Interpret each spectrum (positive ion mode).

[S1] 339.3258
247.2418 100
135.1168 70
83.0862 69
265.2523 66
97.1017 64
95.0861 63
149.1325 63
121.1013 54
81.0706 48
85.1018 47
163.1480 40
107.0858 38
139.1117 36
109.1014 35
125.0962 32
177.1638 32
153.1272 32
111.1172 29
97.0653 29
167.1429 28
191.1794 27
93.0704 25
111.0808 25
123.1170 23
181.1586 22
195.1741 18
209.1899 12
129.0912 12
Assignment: Ion formula C22H43O2+; adduct and structure open. Class: Fatty Acyls. Estimated probability 1.00. tR 35.7 min.
Fragment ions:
  209.1899 = C14H25O+
  195.1741 = C13H23O+
  181.1586 = C12H21O+
  177.1638 = C13H21+
  167.1429 = C11H19O+
  163.1480 = C12H19+
  153.1272 = C10H17O+
  149.1325 = C11H17+
  139.1117 = C9H15O+
  135.1168 = C10H15+
  129.0912 = C7H13O2+
  125.0962 = C8H13O+
  123.1170 = C9H15+
  121.1013 = C9H13+
  111.1172 = C8H15+
  111.0808 = C7H11O+
  109.1014 = C8H13+
  107.0858 = C8H11+
  97.1017 = C7H13+
  97.0653 = C6H9O+
  95.0861 = C7H11+
  93.0704 = C7H9+
  85.1018 = C6H13+
  83.0862 = C6H11+
  81.0706 = C6H9+

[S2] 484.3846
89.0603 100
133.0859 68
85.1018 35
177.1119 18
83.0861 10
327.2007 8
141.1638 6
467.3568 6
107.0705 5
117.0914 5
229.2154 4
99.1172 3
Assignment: [M+NH4]+ of C24H50O8; a weak lead is CCCCCCCCCCOCCOCCOCCOCCOCCOCCOCCO or something close to it. Class: Organooxygen compounds. Estimated probability 0.54. tR 35.8 min.
Fragment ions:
  177.1119 = C8H17O4+
  141.1638 = C10H21+
  133.0859 = C6H13O3+
  117.0914 = C6H13O2+
  107.0705 = C4H11O3+
  89.0603 = C4H9O2+
  85.1018 = C6H13+
  83.0861 = C6H11+
Ranked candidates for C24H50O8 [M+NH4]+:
  54% CCCCCCCCCCOCCOCCOCCOCCOCCOCCOCCO
  46% something else

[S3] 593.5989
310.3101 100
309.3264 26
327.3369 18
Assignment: Ion formula C38H77N2O2+; adduct and structure open. tR 35.8 min.

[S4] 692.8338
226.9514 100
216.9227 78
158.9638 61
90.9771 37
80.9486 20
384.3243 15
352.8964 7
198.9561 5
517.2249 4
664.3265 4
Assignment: Reads as inorganic or metal-containing ion. Estimated probability 0.80. tR 35.8 min.

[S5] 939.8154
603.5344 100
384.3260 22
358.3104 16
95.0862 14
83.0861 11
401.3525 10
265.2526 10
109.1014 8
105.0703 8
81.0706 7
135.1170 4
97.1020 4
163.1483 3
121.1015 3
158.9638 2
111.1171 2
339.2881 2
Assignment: Low-mass fragments fit 109.1014 C8H13+, 105.0703 C8H9+, 95.0862 C7H11+, 83.0861 C6H11+, 81.0706 C6H9+. tR 35.8 min.

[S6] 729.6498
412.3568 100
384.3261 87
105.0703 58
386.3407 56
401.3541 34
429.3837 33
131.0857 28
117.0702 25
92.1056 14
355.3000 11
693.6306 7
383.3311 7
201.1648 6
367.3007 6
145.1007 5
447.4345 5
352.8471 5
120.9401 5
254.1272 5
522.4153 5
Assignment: Candidate ion formulas, none certain: C46H85N2O4+, score 0.38. Low-mass fragments fit 131.0857 C10H11+, 117.0702 C9H9+, 105.0703 C8H9+. tR 35.8 min.

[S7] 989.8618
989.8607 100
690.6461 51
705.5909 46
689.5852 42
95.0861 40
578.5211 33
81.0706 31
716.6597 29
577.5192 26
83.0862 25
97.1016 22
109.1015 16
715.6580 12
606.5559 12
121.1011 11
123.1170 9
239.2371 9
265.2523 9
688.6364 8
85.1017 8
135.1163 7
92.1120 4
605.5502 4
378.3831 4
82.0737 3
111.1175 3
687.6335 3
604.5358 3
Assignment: Low-mass fragments fit 123.1170 C9H15+, 121.1011 C9H13+, 111.1175 C8H15+, 109.1015 C8H13+, 97.1016 C7H13+, 95.0861 C7H11+, 85.1017 C6H13+, 83.0862 C6H11+, 81.0706 C6H9+. tR 35.8 min.

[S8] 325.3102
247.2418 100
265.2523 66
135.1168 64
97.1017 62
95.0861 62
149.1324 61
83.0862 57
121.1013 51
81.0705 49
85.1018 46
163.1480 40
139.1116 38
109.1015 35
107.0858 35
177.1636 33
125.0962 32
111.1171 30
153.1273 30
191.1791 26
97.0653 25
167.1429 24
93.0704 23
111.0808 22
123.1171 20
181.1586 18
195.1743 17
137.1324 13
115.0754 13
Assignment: Low-mass fragments fit 125.0962 C8H13O+, 123.1171 C9H15+, 121.1013 C9H13+, 115.0754 C6H11O2+, 111.1171 C8H15+, 111.0808 C7H11O+, 109.1015 C8H13+, 107.0858 C8H11+, 97.1017 C7H13+, 97.0653 C6H9O+, 95.0861 C7H11+, 93.0704 C7H9+, 85.1018 C6H13+, 83.0862 C6H11+, 81.0705 C6H9+. tR 35.8 min.

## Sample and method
Source: Homo sapiens
MS platform: Exactive (Thermo Scientific)
Material: hepatoma cells
Strain: HepG2
Treatment: untreated control
Extract: chloroform/methanol
Project: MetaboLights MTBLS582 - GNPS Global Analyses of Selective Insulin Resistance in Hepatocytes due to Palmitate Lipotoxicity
